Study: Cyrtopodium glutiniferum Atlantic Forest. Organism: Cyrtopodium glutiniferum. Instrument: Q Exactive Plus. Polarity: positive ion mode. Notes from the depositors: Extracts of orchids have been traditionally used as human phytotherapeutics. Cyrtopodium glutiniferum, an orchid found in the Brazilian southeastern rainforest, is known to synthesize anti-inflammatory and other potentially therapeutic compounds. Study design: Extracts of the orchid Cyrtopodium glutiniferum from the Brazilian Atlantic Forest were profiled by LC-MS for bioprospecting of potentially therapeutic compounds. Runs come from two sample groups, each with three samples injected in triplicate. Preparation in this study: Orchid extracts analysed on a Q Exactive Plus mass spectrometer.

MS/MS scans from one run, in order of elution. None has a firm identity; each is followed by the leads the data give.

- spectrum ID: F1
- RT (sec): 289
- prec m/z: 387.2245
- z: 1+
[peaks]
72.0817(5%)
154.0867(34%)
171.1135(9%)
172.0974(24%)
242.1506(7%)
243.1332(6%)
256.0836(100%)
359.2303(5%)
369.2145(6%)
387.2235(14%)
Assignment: Likely formula C17H30N4O6 ([M+H]+, ion C17H31N4O6+). This scan alone may not settle the call. Confidence 0.75.
Annotated peaks: 72.0817: C4H10N+; 154.0867: C8H12NO2+; 171.1135: C8H15N2O2+; 172.0974: C8H14NO3+; 242.1506: C11H20N3O3+ loss of C6H11NO3; 256.0836: C11H14NO6+ loss of C6H17N3; 359.2303: C16H31N4O5+ loss of CO; 369.2145: C17H29N4O5+ loss of H2O; 387.2235: C17H31N4O6+ (precursor)

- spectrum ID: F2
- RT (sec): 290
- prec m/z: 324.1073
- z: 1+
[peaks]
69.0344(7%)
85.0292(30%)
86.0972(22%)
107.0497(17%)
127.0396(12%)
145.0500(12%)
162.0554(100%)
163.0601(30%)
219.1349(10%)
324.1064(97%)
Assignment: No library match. No formula scored well. Neutral losses: C6H10O5 to 162.0554. Small ions: 145.0500 C6H9O4+, 127.0396 C6H7O3+, 107.0497 C7H7O+, 86.0972 C5H12N+, 85.0292 C4H5O2+. Possible markers: 86.0972 (leucine or isoleucine immonium).

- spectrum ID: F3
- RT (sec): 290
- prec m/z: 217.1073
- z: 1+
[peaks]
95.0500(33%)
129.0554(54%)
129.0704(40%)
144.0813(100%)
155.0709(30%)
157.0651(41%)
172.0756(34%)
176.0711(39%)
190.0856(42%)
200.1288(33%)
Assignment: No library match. No formula scored well. Small ions: 155.0709 C8H11O3+, 144.0813 C10H10N+, 129.0554 C6H9O3+, 95.0500 C6H7O+.

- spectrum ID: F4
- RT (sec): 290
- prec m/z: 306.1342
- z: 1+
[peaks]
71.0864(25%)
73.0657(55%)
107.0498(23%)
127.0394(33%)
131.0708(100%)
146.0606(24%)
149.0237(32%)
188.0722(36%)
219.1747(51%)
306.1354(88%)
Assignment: Best ion formula, uncertain: C16H20NO5+. Confidence 0.77.
Annotated peaks: 71.0864: C5H11+; 73.0657: C4H9O+; 107.0498: C7H7O+ loss of C9H13NO4; 127.0394: C6H7O3+ loss of C10H13NO2; 131.0708: C6H11O3+ loss of C10H9NO2; 146.0606: C9H8NO+ loss of C7H12O4; 149.0237: C8H5O3+ loss of C8H15NO2; 188.0722: C11H10NO2+ loss of C5H10O3; 306.1354: C16H20NO5+ (precursor)

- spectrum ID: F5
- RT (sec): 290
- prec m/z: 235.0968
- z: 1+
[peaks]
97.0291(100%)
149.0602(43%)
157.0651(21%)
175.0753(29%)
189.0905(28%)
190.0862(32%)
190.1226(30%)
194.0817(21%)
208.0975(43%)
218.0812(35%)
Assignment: Best ion formula, uncertain: C13H15O4+.

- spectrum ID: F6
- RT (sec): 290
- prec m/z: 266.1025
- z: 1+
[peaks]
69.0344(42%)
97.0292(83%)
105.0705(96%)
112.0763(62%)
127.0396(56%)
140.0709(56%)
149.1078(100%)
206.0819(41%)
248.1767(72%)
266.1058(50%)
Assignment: The ion is C13H16NO5+. Confidence 0.95.
Annotated peaks: 69.0344: C4H5O+ loss of C9H11NO4; 97.0292: C5H5O2+ loss of C8H11NO3; 105.0705: C8H9+ loss of C5H7NO5; 112.0763: C6H10NO+ loss of C7H6O4; 127.0396: C6H7O3+ loss of C7H9NO2; 140.0709: C7H10NO2+ loss of C6H6O3; 206.0819: C11H12NO3+ loss of C2H4O2; 266.1058: C13H16NO5+ (precursor)

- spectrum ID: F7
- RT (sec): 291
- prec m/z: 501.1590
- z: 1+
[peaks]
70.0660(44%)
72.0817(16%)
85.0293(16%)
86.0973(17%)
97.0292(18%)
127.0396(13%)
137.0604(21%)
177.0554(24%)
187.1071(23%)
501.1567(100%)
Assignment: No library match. No formula scored well. Small ions: 137.0604 C8H9O2+, 127.0396 C6H7O3+, 97.0292 C5H5O2+, 86.0973 C5H12N+, 85.0293 C4H5O2+. Possible markers: 86.0973 (leucine or isoleucine immonium).

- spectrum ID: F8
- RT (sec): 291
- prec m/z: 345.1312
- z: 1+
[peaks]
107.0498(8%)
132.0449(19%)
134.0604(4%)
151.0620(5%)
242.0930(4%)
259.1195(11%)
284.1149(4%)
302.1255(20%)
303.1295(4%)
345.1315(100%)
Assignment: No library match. No formula scored well. Neutral losses: HNCO to 302.1255. Small ions: 151.0620 C6H7N4O+, 134.0604 C8H8NO+, 107.0498 C7H7O+.

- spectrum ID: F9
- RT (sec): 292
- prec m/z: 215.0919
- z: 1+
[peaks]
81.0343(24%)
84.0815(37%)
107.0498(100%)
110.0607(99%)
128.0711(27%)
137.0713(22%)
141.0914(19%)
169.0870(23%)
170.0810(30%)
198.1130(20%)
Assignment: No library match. No formula scored well. Neutral losses: CH2O2 to 169.0870, C2H2O3 to 141.0914. Small ions: 169.0870 C9H13O3+, 141.0914 C8H13O2+, 137.0713 C7H9N2O+, 110.0607 C6H8NO+, 107.0498 C7H7O+, 84.0815 C5H10N+, 81.0343 C5H5O+. Possible markers: 84.0815 (lysine or pipecolate immonium).

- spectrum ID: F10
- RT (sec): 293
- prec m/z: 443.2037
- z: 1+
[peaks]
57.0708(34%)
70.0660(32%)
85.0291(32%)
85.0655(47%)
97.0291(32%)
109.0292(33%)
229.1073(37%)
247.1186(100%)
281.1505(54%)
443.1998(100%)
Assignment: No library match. Ranked ion formulas (unconfirmed): C20H31N2O9+, score 0.47. Neutral losses: C6H10O5 to 281.1505. Small ions: 109.0292 C6H5O2+, 97.0291 C5H5O2+, 85.0655 C5H9O+, 85.0291 C4H5O2+, 70.0660 C4H8N+. Possible markers: 70.0660 (proline immonium).

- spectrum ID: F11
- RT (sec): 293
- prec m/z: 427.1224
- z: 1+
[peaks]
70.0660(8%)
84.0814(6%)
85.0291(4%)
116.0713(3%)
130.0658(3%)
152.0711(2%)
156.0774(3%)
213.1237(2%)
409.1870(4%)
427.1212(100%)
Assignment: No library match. No formula scored well. Small ions: 156.0774 C6H10N3O2+, 152.0711 C8H10NO2+, 130.0658 C9H8N+, 116.0713 C5H10NO2+, 85.0291 C4H5O2+, 84.0814 C5H10N+. Possible markers: 130.0658 (indole methylene), 84.0814 (lysine or pipecolate immonium).

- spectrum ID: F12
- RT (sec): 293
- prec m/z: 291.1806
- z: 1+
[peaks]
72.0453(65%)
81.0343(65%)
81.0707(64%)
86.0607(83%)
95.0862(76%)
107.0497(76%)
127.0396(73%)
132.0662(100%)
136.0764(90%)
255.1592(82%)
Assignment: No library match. No formula scored well. Neutral losses: 2 H2O to 255.1592. Small ions: 136.0764 C8H10NO+, 95.0862 C7H11+, 86.0607 C4H8NO+, 81.0707 C6H9+, 81.0343 C5H5O+. Possible markers: 136.0764 (tyrosine immonium).

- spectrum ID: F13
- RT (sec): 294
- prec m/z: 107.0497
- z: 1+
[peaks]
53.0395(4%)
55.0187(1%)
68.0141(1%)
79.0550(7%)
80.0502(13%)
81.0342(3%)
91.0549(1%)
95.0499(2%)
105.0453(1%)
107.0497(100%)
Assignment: The ion is C7H7O+. Confidence 0.98.
Annotated peaks: 53.0395: C4H5+ loss of C3H2O; 55.0187: C3H3O+ loss of C4H4; 79.0550: C6H7+ loss of CO; 81.0342: C5H5O+ loss of C2H2

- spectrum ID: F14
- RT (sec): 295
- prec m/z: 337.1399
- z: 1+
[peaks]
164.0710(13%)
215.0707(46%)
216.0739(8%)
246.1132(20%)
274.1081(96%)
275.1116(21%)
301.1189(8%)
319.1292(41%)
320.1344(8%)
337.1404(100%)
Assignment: Best ion formula, uncertain: C16H21N2O6+. Confidence 0.66.
Annotated peaks: 164.0710: C9H10NO2+ loss of C7H11NO4; 215.0707: C13H11O3+ loss of C3H10N2O3; 246.1132: C14H16NO3+ loss of C2H5NO3; 274.1081: C15H16NO4+ loss of CH5NO2; 301.1189: C16H17N2O4+ loss of 2 H2O; 337.1404: C16H21N2O6+ (precursor)

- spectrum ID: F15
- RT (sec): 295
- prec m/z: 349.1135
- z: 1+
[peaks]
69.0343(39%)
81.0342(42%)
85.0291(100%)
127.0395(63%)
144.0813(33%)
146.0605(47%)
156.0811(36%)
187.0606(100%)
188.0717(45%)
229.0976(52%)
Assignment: Best ion formula, uncertain: C14H21O10+. Confidence 0.81.
Annotated peaks: 69.0343: C4H5O+; 81.0342: C5H5O+; 85.0291: C4H5O2+; 127.0395: C6H7O3+; 187.0606: C8H11O5+ loss of C6H10O5

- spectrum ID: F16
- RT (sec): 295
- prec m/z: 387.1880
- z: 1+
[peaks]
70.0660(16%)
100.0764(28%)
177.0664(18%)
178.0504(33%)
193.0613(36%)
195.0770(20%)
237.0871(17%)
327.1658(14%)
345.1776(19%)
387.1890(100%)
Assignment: Likely formula C16H26N4O7 ([M+H]+, ion C16H27N4O7+). Confidence 0.77.
Annotated peaks: 70.0660: C4H8N+; 100.0764: C5H10NO+; 177.0664: C9H9N2O2+; 178.0504: C9H8NO3+; 193.0613: C9H9N2O3+ loss of C7H18N2O4; 195.0770: C9H11N2O3+ loss of C7H16N2O4; 387.1890: C16H27N4O7+ (precursor)

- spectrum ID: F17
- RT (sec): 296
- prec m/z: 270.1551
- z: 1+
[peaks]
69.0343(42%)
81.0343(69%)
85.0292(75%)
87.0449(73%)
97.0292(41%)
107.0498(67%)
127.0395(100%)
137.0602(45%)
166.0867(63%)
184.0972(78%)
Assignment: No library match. No formula scored well. Small ions: 69.0343 C4H5O+.

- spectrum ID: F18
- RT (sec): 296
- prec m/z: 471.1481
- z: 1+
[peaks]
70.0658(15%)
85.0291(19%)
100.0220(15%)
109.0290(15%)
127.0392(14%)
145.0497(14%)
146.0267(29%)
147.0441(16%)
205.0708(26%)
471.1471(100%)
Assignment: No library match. No formula scored well. Small ions: 127.0392 C6H7O3+, 109.0290 C6H5O2+, 85.0291 C4H5O2+, 70.0658 C4H8N+. Possible markers: 70.0658 (proline immonium).

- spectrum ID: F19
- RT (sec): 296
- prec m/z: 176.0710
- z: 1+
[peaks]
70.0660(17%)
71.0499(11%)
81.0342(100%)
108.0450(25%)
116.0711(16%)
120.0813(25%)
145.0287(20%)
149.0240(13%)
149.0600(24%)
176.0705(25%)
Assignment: Likely formula C10H9NO2 ([M+H]+, ion C10H10NO2+). Confidence 0.86.
Annotated peaks: 71.0499: C4H7O+ loss of C6H3NO; 81.0342: C5H5O+ loss of C5H5NO; 108.0450: C6H6NO+ loss of C4H4O; 120.0813: C8H10N+ loss of C2O2; 145.0287: C9H5O2+ loss of CH5N; 149.0600: C9H9O2+ loss of HCN; 176.0705: C10H10NO2+ (precursor)
Chance of each structure for C10H9NO2 [M+H]+: 0.25 O=Cc1cccn1Cc1ccco1; 0.75 something else

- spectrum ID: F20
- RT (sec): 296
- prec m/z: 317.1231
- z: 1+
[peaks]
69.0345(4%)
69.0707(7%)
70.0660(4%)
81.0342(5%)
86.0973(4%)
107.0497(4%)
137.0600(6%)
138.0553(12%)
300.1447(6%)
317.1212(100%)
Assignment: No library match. No formula scored well. Neutral losses: C6H12O6 to 137.0600. Small ions: 138.0553 C7H8NO2+, 107.0497 C7H7O+, 86.0973 C5H12N+, 81.0342 C5H5O+, 69.0707 C5H9+. Possible markers: 86.0973 (leucine or isoleucine immonium).

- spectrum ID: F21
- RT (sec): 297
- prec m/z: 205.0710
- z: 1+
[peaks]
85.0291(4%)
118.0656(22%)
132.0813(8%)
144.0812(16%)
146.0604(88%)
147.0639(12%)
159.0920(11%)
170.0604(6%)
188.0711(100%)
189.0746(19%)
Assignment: The ion is C8H13O6+. This scan alone may not settle the call. Much of the strong signal is not assigned to this ion.

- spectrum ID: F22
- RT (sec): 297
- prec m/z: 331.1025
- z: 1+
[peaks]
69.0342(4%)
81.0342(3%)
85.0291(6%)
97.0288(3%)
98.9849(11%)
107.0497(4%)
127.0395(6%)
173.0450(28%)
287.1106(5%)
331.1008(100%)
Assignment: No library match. No formula scored well. Small ions: 127.0395 C6H7O3+, 107.0497 C7H7O+, 97.0288 C5H5O2+, 85.0291 C4H5O2+, 81.0342 C5H5O+, 69.0342 C4H5O+.

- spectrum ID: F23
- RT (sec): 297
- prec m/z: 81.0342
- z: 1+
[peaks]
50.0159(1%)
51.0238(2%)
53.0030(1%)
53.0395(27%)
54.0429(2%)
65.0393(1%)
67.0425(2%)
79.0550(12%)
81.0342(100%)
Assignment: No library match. No formula scored well. Neutral losses: CO to 53.0395.

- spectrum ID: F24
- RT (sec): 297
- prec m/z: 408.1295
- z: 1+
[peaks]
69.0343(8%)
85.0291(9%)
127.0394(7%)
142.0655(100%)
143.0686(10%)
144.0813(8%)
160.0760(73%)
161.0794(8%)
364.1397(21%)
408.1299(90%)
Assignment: Likely formula C19H21NO9 ([M+H]+, ion C19H22NO9+). Confidence 0.88.
Annotated peaks: 69.0343: C4H5O+; 85.0291: C4H5O2+; 127.0394: C6H7O3+; 142.0655: C10H8N+; 144.0813: C10H10N+; 160.0760: C10H10NO+; 408.1299: C19H22NO9+ (precursor)
Chance of each structure for C19H21NO9 [M+H]+: 0.06 O=C(O)CC(=O)OCC1OC(OCc2cnc3ccccc3c2)C(O)C(O)C1O (in silico); 0.04 O=C(O)CC(=O)OCC1OC(OCc2ccc3cccnc3c2)C(O)C(O)C1O (in silico); 0.90 something else

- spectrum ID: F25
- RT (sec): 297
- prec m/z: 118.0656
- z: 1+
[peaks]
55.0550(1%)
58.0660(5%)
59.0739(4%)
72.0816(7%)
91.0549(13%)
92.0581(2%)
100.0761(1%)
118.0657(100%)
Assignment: The ion is C8H8N+.

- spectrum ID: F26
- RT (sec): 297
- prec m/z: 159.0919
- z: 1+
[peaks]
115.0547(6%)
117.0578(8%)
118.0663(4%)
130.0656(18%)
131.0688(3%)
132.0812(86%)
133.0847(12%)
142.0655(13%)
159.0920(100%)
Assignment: Likely formula C10H10N2 ([M+H]+, ion C10H11N2+). Confidence 0.80.
Annotated peaks: 115.0547: C9H7+ loss of CH4N2; 118.0663: C8H8N+ loss of C2H3N; 130.0656: C9H8N+ loss of CH3N; 132.0812: C9H10N+ loss of HCN; 142.0655: C10H8N+ loss of NH3; 159.0920: C10H11N2+ (precursor)
Chance of each structure for C10H10N2 [M+H]+: 0.13 1,2,3,4-tetrahydropyrrolo[2,3-b]indole, c1ccc2c3c([nH]c2c1)NCC3; 0.87 something else

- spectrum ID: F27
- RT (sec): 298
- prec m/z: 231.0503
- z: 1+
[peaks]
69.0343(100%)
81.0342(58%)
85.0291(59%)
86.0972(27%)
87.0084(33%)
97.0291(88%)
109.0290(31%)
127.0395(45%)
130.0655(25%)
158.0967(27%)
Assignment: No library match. No formula scored well. Small ions: 127.0395 C6H7O3+, 109.0290 C6H5O2+, 97.0291 C5H5O2+, 87.0084 C3H3O3+, 85.0291 C4H5O2+, 81.0342 C5H5O+.

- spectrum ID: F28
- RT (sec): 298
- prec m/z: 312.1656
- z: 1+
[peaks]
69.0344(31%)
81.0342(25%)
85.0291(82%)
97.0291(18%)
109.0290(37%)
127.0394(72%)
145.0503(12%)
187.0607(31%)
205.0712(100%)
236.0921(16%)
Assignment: Likely formula C12H22O8 ([M+NH4]+, ion C12H26NO8+). Confidence 0.99.
Annotated peaks: 69.0344: C4H5O+; 81.0342: C5H5O+; 85.0291: C4H5O2+; 97.0291: C5H5O2+; 109.0290: C6H5O2+; 127.0394: C6H7O3+ loss of C6H19NO5; 145.0503: C6H9O4+ loss of C6H17NO4
Chance of each structure for C12H22O8 [M+NH4]+: 0.10 CC(=O)OCC1OC(OC(C)C(C)O)C(O)C(O)C1O (in silico); 0.90 something else

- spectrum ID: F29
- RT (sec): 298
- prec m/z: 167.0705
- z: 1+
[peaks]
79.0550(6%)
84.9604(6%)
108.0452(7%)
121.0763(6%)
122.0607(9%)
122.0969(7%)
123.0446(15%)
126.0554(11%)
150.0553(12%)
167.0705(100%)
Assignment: The ion is C9H11O3+. Possibly formed in the source.

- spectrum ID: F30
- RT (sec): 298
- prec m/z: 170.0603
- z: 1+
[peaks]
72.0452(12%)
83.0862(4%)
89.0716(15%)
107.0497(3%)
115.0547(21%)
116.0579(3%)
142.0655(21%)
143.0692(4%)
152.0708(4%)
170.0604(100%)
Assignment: Likely formula C11H7NO ([M+H]+, ion C11H8NO+).

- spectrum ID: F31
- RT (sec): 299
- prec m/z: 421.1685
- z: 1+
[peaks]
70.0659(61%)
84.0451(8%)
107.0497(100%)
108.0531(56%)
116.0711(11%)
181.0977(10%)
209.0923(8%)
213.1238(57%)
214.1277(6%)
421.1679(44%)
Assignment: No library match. No formula scored well. Small ions: 116.0711 C5H10NO2+, 107.0497 C7H7O+, 84.0451 C4H6NO+, 70.0659 C4H8N+. Possible markers: 70.0659 (proline immonium).

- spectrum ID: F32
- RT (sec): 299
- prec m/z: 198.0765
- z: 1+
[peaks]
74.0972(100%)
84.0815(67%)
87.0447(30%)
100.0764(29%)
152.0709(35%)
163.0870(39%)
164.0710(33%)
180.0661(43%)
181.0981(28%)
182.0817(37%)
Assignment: Likely formula C9H11NO4 ([M+H]+, ion C9H12NO4+). Confidence 0.71.
Annotated peaks: 84.0815: C5H10N+ loss of C4H2O4; 87.0447: C4H7O2+ loss of C5H5NO2; 100.0764: C5H10NO+ loss of C4H2O3; 152.0709: C8H10NO2+ loss of CH2O2; 180.0661: C9H10NO3+ loss of H2O

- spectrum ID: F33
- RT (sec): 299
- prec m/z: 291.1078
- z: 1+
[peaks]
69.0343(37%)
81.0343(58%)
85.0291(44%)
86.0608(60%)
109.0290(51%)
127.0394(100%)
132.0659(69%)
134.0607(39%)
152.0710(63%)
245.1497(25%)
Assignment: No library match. No formula scored well. Small ions: 152.0710 C8H10NO2+, 132.0659 C5H10NO3+, 127.0394 C6H7O3+, 109.0290 C6H5O2+, 86.0608 C4H8NO+, 85.0291 C4H5O2+, 81.0343 C5H5O+, 69.0343 C4H5O+.

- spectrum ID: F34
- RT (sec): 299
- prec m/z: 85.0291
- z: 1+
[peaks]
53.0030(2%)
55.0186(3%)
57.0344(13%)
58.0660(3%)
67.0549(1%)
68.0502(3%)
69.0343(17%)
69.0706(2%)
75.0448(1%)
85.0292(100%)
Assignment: Best ion formula, uncertain: C4H5O2+.
